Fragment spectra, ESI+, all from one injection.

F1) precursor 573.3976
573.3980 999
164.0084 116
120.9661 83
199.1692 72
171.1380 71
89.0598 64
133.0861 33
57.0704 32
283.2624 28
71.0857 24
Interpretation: Ion C29H58NaO9+, likely [M+Na]+ of C29H58O9; structure open. Another ion of the same compound would help confirm this. (p = 0.87). Eluted at 456 s.
Fragment ions: m/z 573.3980 C29H58NaO9+ precursor | m/z 283.2624 C18H35O2+ | m/z 199.1692 C12H23O2+ | m/z 171.1380 C10H19O2+ | m/z 89.0598 C4H9O2+ | m/z 71.0857 C5H11+ | m/z 57.0704 C4H9+

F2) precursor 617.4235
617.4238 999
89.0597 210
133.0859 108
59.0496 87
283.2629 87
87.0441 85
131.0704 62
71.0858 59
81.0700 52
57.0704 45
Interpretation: Ion C31H62NaO10+, likely [M+Na]+ of C31H62O10; structure open. Another ion of the same compound would help confirm this. (p = 0.82). Eluted at 455 s.
Fragment ions: m/z 617.4238 C31H62NaO10+ precursor | m/z 283.2629 C18H35O2+ | m/z 131.0704 C6H11O3+ | m/z 89.0597 C4H9O2+ | m/z 87.0441 C4H7O2+ | m/z 81.0700 C6H9+ | m/z 71.0858 C5H11+ | m/z 59.0496 C3H7O+ | m/z 57.0704 C4H9+

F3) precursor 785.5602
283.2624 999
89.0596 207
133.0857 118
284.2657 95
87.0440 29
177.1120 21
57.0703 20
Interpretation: [M+H]+ of C40H80O14; probably CCCCCCCCCCCCCCCC(=O)OCCOCCOCCOCCOCCOCCOCCOCCOCCOCCOCCOCCO or a near isomer. (p = 0.72). Eluted at 469 s.
Fragment ions: m/z 283.2624 C18H35O2+ | m/z 89.0596 C4H9O2+
Structure candidates for C40H80O14 [M+H]+, most likely first: 72% CCCCCCCCCCCCCCCC(=O)OCCOCCOCCOCCOCCOCCOCCOCCOCCOCCOCCOCCO | 28% not listed

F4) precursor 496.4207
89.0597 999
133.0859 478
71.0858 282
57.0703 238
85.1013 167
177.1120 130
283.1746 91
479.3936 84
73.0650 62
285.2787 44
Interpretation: Tentatively 3,6,9,12,15,18-Hexaoxadotriacontan-1-ol, CCCCCCCCCCCCCCOCCOCCOCCOCCOCCOCCO or a related isomer (C26H54O7, [M+NH4]+). Class: Organooxygen compounds. (p = 0.58). Eluted at 458 s.
Fragment ions: m/z 479.3936 C26H55O7+ loss of NH3 | m/z 283.1746 C12H27O7+ | m/z 85.1013 C6H13+ | m/z 73.0650 C4H9O+ | m/z 71.0858 C5H11+ | m/z 57.0703 C4H9+
Structure candidates for C26H54O7 [M+NH4]+, most likely first: 58% 3,6,9,12,15,18-Hexaoxadotriacontan-1-ol, CCCCCCCCCCCCCCOCCOCCOCCOCCOCCOCCO | 42% not listed

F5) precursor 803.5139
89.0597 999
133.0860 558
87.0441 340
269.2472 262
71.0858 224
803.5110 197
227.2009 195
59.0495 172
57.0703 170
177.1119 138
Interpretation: Ion C40H76NaO14+, likely [M+Na]+ of C40H76O14; structure open. Another ion of the same compound would help confirm this. (p = 0.71). Eluted at 449 s.
Fragment ions: m/z 803.5110 C40H76NaO14+ precursor | m/z 269.2472 C17H33O2+ | m/z 227.2009 C14H27O2+ | m/z 177.1119 C8H17O4+ | m/z 89.0597 C4H9O2+ | m/z 87.0441 C4H7O2+ | m/z 71.0858 C5H11+ | m/z 59.0495 C3H7O+ | m/z 57.0703 C4H9+

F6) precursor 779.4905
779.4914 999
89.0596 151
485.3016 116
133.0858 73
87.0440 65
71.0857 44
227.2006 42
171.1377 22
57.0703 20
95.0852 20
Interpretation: By mass alone: 95.0852 C7H11+, 89.0596 C4H9O2+, 87.0440 C4H7O2+, 71.0857 C5H11+, 57.0703 C4H9+. Commonly read as 89.0596 (polyethylene glycol unit), though other structures fit. Eluted at 469 s.

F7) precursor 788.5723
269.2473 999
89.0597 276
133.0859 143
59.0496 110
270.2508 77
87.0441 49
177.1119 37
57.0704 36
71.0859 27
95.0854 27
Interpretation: Best ion formula, uncertain: C39H82NO14+. (p = 0.51). Eluted at 449 s.
Fragment ions: m/z 269.2473 C17H33O2+ | m/z 89.0597 C4H9O2+ | m/z 87.0441 C4H7O2+ | m/z 59.0496 C3H7O+
Structure candidates for C39H78O14 [M+NH4]+, most likely first: 47% CCCCCCCCCCCCCCC(=O)OCCOCCOCCOCCOCCOCCOCCOCCOCCOCCOCCOCCO | 53% not listed

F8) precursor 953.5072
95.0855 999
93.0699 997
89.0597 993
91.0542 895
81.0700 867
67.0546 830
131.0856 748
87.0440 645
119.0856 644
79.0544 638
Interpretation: Ion C47H78NaO18+, likely [M+Na]+ of C47H78O18; structure open. Another ion of the same compound would help confirm this. (p = 0.70). Eluted at 449 s.
Fragment ions: m/z 131.0856 C10H11+ | m/z 119.0856 C9H11+ | m/z 95.0855 C7H11+ | m/z 93.0699 C7H9+ | m/z 91.0542 C7H7+ | m/z 89.0597 C4H9O2+ | m/z 87.0440 C4H7O2+ | m/z 81.0700 C6H9+ | m/z 79.0544 C6H7+ | m/z 67.0546 C5H7+

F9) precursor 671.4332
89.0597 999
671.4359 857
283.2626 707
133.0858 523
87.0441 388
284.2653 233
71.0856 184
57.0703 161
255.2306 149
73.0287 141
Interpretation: Best ion formula, uncertain: C34H64NaO11+. Another ion of the same compound would help confirm this. (p = 0.55). Eluted at 454 s.
Fragment ions: m/z 671.4359 C34H64NaO11+ precursor | m/z 283.2626 C18H35O2+ | m/z 255.2306 C16H31O2+ | m/z 89.0597 C4H9O2+ | m/z 87.0441 C4H7O2+ | m/z 73.0287 C3H5O2+ | m/z 71.0856 C5H11+ | m/z 57.0703 C4H9+

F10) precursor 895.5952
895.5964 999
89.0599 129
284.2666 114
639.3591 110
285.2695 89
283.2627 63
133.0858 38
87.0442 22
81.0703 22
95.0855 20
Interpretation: Tentatively CCCCCCCCCCCCCCCC(=O)OCCOCCOCCOCCOCCOCCOCCOCCOCCOCCOCCOCCOCCOCCO or a related isomer (C44H88O16, [M+Na]+). Another ion of the same compound would help confirm this. (p = 0.57). Eluted at 465 s.
Fragment ions: m/z 895.5964 C44H88NaO16+ precursor | m/z 639.3591 C28H56NaO14+ | m/z 283.2627 C18H35O2+ | m/z 95.0855 C7H11+ | m/z 89.0599 C4H9O2+ | m/z 87.0442 C4H7O2+ | m/z 81.0703 C6H9+

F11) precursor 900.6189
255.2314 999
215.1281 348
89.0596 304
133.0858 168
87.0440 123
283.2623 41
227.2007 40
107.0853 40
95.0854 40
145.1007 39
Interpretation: Best ion formula, uncertain: C45H90NO16+. (p = 0.70). Eluted at 469 s.
Fragment ions: m/z 283.2623 C18H35O2+ | m/z 255.2314 C16H31O2+ | m/z 227.2007 C14H27O2+ | m/z 215.1281 C11H19O4+ | m/z 107.0853 C8H11+ | m/z 89.0596 C4H9O2+ | m/z 87.0440 C4H7O2+
Structure candidates for C45H86O16 [M+NH4]+, most likely first: 17% CCCCCCCCCCCCCC(=O)OCCOCCOCCOCCOCCOCCOCCOCCOCCOCCOCCOC(=O)CCCCCCCC(=O)O (in silico) | 83% not listed

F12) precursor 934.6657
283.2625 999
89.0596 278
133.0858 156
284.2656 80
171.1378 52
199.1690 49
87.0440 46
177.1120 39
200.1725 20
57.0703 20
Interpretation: [M+NH4]+ of C46H92O17; probably CCCCCCCCCCCCCCCC(=O)OCCOCCOCCOCCOCCOCCOCCOCCOCCOCCOCCOCCOCCOCCOCCO or a near isomer. (p = 0.71). Eluted at 464 s.
Fragment ions: m/z 283.2625 C18H35O2+ | m/z 199.1690 C12H23O2+ | m/z 171.1378 C10H19O2+ | m/z 89.0596 C4H9O2+ | m/z 87.0440 C4H7O2+
Structure candidates for C46H92O17 [M+NH4]+, most likely first: 71% CCCCCCCCCCCCCCCC(=O)OCCOCCOCCOCCOCCOCCOCCOCCOCCOCCOCCOCCOCCOCCOCCO | 29% not listed

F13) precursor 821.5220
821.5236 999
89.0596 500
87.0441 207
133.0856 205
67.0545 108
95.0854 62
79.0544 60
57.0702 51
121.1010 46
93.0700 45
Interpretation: Ion C40H78NaO15+, likely [M+Na]+ of C40H78O15; structure open. Another ion of the same compound would help confirm this. (p = 0.84). Eluted at 467 s.
Fragment ions: m/z 821.5236 C40H78NaO15+ precursor | m/z 121.1010 C9H13+ | m/z 95.0854 C7H11+ | m/z 93.0700 C7H9+ | m/z 89.0596 C4H9O2+ | m/z 87.0441 C4H7O2+ | m/z 79.0544 C6H7+ | m/z 67.0545 C5H7+ | m/z 57.0702 C4H9+

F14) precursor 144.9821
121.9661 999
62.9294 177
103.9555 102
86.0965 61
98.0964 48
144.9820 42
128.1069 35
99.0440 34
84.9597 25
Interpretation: Likely inorganic or metal-containing ion. (p = 0.80). Eluted at 447 s.

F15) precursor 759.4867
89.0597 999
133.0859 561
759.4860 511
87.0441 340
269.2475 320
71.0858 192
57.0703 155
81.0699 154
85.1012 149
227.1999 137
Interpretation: Ion C38H72NaO13+, likely [M+Na]+ of C38H72O13; structure open. Another ion of the same compound would help confirm this. (p = 0.86). Eluted at 450 s.
Fragment ions: m/z 759.4860 C38H72NaO13+ precursor | m/z 269.2475 C17H33O2+ | m/z 227.1999 C14H27O2+ | m/z 89.0597 C4H9O2+ | m/z 87.0441 C4H7O2+ | m/z 85.1012 C6H13+ | m/z 81.0699 C6H9+ | m/z 71.0858 C5H11+ | m/z 57.0703 C4H9+

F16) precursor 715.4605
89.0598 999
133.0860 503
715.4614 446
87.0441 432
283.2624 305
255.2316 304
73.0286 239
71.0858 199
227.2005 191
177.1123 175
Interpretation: Ion C36H68NaO12+, likely [M+Na]+ of C36H68O12; structure open. Another ion of the same compound would help confirm this. (p = 0.81). Eluted at 453 s.
Fragment ions: m/z 715.4614 C36H68NaO12+ precursor | m/z 283.2624 C18H35O2+ | m/z 255.2316 C16H31O2+ | m/z 227.2005 C14H27O2+ | m/z 177.1123 C8H17O4+ | m/z 89.0598 C4H9O2+ | m/z 87.0441 C4H7O2+ | m/z 73.0286 C3H5O2+ | m/z 71.0858 C5H11+

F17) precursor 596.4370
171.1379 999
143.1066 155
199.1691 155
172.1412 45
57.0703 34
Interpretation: Tentatively CCCCCCCC(=O)OCCOCCOCCOCCOCCOCCOCCOC(=O)CCCCCCC (C30H58O10, [M+NH4]+). (p = 0.53). Eluted at 453 s.
Fragment ions: m/z 199.1691 C12H23O2+ | m/z 171.1379 C10H19O2+ | m/z 143.1066 C8H15O2+
Structure candidates for C30H58O10 [M+NH4]+, most likely first: 53% CCCCCCCC(=O)OCCOCCOCCOCCOCCOCCOCCOC(=O)CCCCCCC | 22% CCCCCCCCCC(=O)OCCOCCOCCOCCOCCOCCOCCOC(=O)CCCCC | 4% CCCCCCCC(=O)OCCOCCOCCOCCOCCOCCOCCOC(=O)C(CC)CCCC | 21% not listed

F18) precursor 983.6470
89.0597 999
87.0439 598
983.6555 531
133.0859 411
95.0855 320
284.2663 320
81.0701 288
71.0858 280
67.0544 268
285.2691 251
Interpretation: Best ion formula, uncertain: C48H96NaO18+. Another ion of the same compound would help confirm this. (p = 0.68). Eluted at 463 s.
Fragment ions: m/z 983.6555 C48H96NaO18+ precursor | m/z 95.0855 C7H11+ | m/z 89.0597 C4H9O2+ | m/z 87.0439 C4H7O2+ | m/z 81.0701 C6H9+ | m/z 71.0858 C5H11+ | m/z 67.0544 C5H7+

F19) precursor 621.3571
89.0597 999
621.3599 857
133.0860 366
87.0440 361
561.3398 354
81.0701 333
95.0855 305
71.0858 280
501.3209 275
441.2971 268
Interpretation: By mass alone: 95.0855 C7H11+, 89.0597 C4H9O2+, 87.0440 C4H7O2+, 81.0701 C6H9+, 71.0858 C5H11+. Commonly read as 89.0597 (polyethylene glycol unit), though other structures fit. Eluted at 452 s.

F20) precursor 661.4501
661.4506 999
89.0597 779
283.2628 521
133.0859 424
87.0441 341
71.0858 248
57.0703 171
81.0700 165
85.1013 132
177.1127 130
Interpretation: Ion C35H65O11+, likely [M+H]+ of C35H64O11; structure open. This scan alone may not settle the call. (p = 0.70). Eluted at 454 s.
Fragment ions: m/z 661.4506 C35H65O11+ precursor | m/z 283.2628 C18H35O2+ | m/z 177.1127 C8H17O4+ | m/z 89.0597 C4H9O2+ | m/z 87.0441 C4H7O2+ | m/z 85.1013 C6H13+ | m/z 81.0700 C6H9+ | m/z 71.0858 C5H11+ | m/z 57.0703 C4H9+
Structure candidates for C35H64O11 [M+H]+, most likely first: 27% CCCCCCCCCc1ccc(OCCOCCOCCOCCOCCOCCOCCOCCOCCOCCO)cc1 | 3% CCCCCCCCCc1ccccc1OCCOCCOCCOCCOCCOCCOCCOCCOCCOCCO | 70% not listed

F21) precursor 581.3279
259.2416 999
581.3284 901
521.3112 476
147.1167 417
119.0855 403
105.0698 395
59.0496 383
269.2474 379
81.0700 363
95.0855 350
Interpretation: Best ion formula, uncertain: C29H50NaO10+. Another ion of the same compound would help confirm this. (p = 0.61). Eluted at 454 s.
Fragment ions: m/z 581.3284 C29H50NaO10+ precursor | m/z 269.2474 C17H33O2+ | m/z 259.2416 C19H31+ | m/z 147.1167 C11H15+ | m/z 119.0855 C9H11+ | m/z 105.0698 C8H9+ | m/z 95.0855 C7H11+ | m/z 81.0700 C6H9+ | m/z 59.0496 C3H7O+

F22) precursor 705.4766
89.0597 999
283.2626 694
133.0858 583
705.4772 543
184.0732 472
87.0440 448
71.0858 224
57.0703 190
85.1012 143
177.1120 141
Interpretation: By mass alone: 89.0597 C4H9O2+, 87.0440 C4H7O2+, 85.1012 C6H13+, 71.0858 C5H11+, 57.0703 C4H9+. Commonly read as 89.0597 (polyethylene glycol unit), though other structures fit. Tentative formulas, best first: C37H69O12+, score 0.20. Eluted at 453 s.

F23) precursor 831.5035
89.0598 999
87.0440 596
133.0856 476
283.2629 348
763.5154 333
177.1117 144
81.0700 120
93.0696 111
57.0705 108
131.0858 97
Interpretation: By mass alone: 131.0858 C10H11+, 93.0696 C7H9+, 89.0598 C4H9O2+, 87.0440 C4H7O2+, 81.0700 C6H9+, 57.0705 C4H9+. Commonly read as 89.0598 (polyethylene glycol unit), though other structures fit. Eluted at 471 s.

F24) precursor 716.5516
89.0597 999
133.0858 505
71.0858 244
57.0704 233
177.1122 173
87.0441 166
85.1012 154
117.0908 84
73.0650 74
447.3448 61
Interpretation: Tentatively CCCCCCCCCCCCCCOCCOCCOCCOCCOCCOCCOCCOCCOCCOCCOCCO or a related isomer (C36H74O12, [M+NH4]+). (p = 0.55). Eluted at 451 s.
Fragment ions: m/z 177.1122 C8H17O4+ | m/z 117.0908 C6H13O2+ | m/z 89.0597 C4H9O2+ | m/z 87.0441 C4H7O2+ | m/z 85.1012 C6H13+ | m/z 73.0650 C4H9O+ | m/z 71.0858 C5H11+ | m/z 57.0704 C4H9+
Structure candidates for C36H74O12 [M+NH4]+, most likely first: 55% CCCCCCCCCCCCCCOCCOCCOCCOCCOCCOCCOCCOCCOCCOCCOCCO | 45% not listed

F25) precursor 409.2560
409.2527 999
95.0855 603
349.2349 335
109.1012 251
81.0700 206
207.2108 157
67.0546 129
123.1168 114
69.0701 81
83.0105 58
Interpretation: Neutral losses: C2H4O2 to 349.2349. By mass alone: 123.1168 C9H15+, 109.1012 C8H13+, 95.0855 C7H11+, 81.0700 C6H9+, 69.0701 C5H9+, 67.0546 C5H7+. Eluted at 449 s.

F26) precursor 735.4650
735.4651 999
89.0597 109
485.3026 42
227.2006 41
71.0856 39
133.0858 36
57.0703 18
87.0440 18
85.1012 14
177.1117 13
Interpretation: By mass alone: 89.0597 C4H9O2+, 87.0440 C4H7O2+, 85.1012 C6H13+, 71.0856 C5H11+, 57.0703 C4H9+. Commonly read as 89.0597 (polyethylene glycol unit), though other structures fit. Eluted at 471 s.

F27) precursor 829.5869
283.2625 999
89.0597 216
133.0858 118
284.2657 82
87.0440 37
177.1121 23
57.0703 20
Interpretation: Tentatively CCCCCCCCCCCCCCCC(=O)OCCOCCOCCOCCOCCOCCOCCOCCOCCOCCOCCOCCOCCO or a related isomer (C42H84O15, [M+H]+). (p = 0.66). Eluted at 467 s.
Fragment ions: m/z 283.2625 C18H35O2+ | m/z 89.0597 C4H9O2+
Structure candidates for C42H84O15 [M+H]+, most likely first: 66% CCCCCCCCCCCCCCCC(=O)OCCOCCOCCOCCOCCOCCOCCOCCOCCOCCOCCOCCOCCO | 34% not listed

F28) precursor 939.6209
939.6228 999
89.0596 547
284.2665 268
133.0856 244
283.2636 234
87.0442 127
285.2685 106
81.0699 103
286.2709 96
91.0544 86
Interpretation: Best ion formula, uncertain: C46H92NaO17+. (p = 0.51). Eluted at 465 s.
Fragment ions: m/z 939.6228 C46H92NaO17+ precursor | m/z 283.2636 C18H35O2+ | m/z 91.0544 C7H7+ | m/z 89.0596 C4H9O2+ | m/z 87.0442 C4H7O2+ | m/z 81.0699 C6H9+
Structure candidates for C46H92O17 [M+Na]+, most likely first: 12% CCCCCCCCCCCCCCCC(=O)OCCOCCOCCOCCOCCOCCOCCOCCOCCOCCOCCOCCOCCOCCOCCO | 88% not listed

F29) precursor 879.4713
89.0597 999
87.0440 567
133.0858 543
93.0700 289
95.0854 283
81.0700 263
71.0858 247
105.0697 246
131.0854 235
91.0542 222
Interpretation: Best ion formula, uncertain: C44H72NaO16+. Another ion of the same compound would help confirm this. (p = 0.64). Eluted at 450 s.
Fragment ions: m/z 131.0854 C10H11+ | m/z 105.0697 C8H9+ | m/z 95.0854 C7H11+ | m/z 93.0700 C7H9+ | m/z 91.0542 C7H7+ | m/z 89.0597 C4H9O2+ | m/z 87.0440 C4H7O2+ | m/z 81.0700 C6H9+ | m/z 71.0858 C5H11+

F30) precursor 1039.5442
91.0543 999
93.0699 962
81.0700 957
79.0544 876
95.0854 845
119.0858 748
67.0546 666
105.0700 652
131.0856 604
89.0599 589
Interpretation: By mass alone: 131.0856 C10H11+, 119.0858 C9H11+, 105.0700 C8H9+, 95.0854 C7H11+, 93.0699 C7H9+, 91.0543 C7H7+, 89.0599 C4H9O2+, 81.0700 C6H9+, 79.0544 C6H7+, 67.0546 C5H7+. Commonly read as 91.0543 (benzyl or tropylium), 89.0599 (polyethylene glycol unit), though other structures fit. Eluted at 451 s.

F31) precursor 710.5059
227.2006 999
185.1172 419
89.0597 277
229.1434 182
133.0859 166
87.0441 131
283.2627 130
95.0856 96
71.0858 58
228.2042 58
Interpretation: Ion C36H72NO12+, likely [M+NH4]+ of C36H68O12; structure open. (p = 0.86). Eluted at 453 s.
Fragment ions: m/z 283.2627 C18H35O2+ | m/z 229.1434 C12H21O4+ | m/z 227.2006 C14H27O2+ | m/z 185.1172 C10H17O3+ | m/z 95.0856 C7H11+ | m/z 89.0597 C4H9O2+ | m/z 87.0441 C4H7O2+ | m/z 71.0858 C5H11+
Structure candidates for C36H68O12 [M+NH4]+, most likely first: 18% CCCCCCCCCCCC(=O)OCCOCCOCCOCCOCCOCCOCCOC(=O)CCCCCCCCC(=O)O (in silico) | 82% not listed

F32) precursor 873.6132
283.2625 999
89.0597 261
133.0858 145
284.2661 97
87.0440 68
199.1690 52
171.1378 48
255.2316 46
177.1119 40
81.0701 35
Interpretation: Tentatively CCCCCCCCCCCCCCCC(=O)OCCOCCOCCOCCOCCOCCOCCOCCOCCOCCOCCOCCOCCOCCO or a related isomer (C44H88O16, [M+H]+). (p = 0.62). Eluted at 467 s.
Fragment ions: m/z 283.2625 C18H35O2+ | m/z 255.2316 C16H31O2+ | m/z 199.1690 C12H23O2+ | m/z 177.1119 C8H17O4+ | m/z 171.1378 C10H19O2+ | m/z 89.0597 C4H9O2+ | m/z 87.0440 C4H7O2+
Structure candidates for C44H88O16 [M+H]+, most likely first: 62% CCCCCCCCCCCCCCCC(=O)OCCOCCOCCOCCOCCOCCOCCOCCOCCOCCOCCOCCOCCOCCO | 38% not listed

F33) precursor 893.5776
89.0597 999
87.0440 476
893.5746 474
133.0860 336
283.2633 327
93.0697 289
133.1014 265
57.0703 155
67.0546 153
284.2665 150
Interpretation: Best ion formula, uncertain: C44H86NaO16+. Another ion of the same compound would help confirm this. (p = 0.70). Eluted at 468 s.
Fragment ions: m/z 893.5746 C44H86NaO16+ precursor | m/z 283.2633 C18H35O2+ | m/z 93.0697 C7H9+ | m/z 89.0597 C4H9O2+ | m/z 87.0440 C4H7O2+ | m/z 67.0546 C5H7+ | m/z 57.0703 C4H9+

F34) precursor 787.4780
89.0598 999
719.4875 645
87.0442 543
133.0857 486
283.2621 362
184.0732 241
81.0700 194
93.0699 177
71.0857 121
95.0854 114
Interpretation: By mass alone: 95.0854 C7H11+, 93.0699 C7H9+, 89.0598 C4H9O2+, 87.0442 C4H7O2+, 81.0700 C6H9+, 71.0857 C5H11+. Commonly read as 89.0598 (polyethylene glycol unit), though other structures fit. Eluted at 472 s.

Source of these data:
Organism: Homo sapiens
Acquired on: Q Exactive
Study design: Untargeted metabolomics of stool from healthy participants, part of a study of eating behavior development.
Method: C18 RP-UHPLC, Q Exactive, positive mode
Clinical group: healthy
Material: stool
Extract: ethanol-water (9:1)
Dataset: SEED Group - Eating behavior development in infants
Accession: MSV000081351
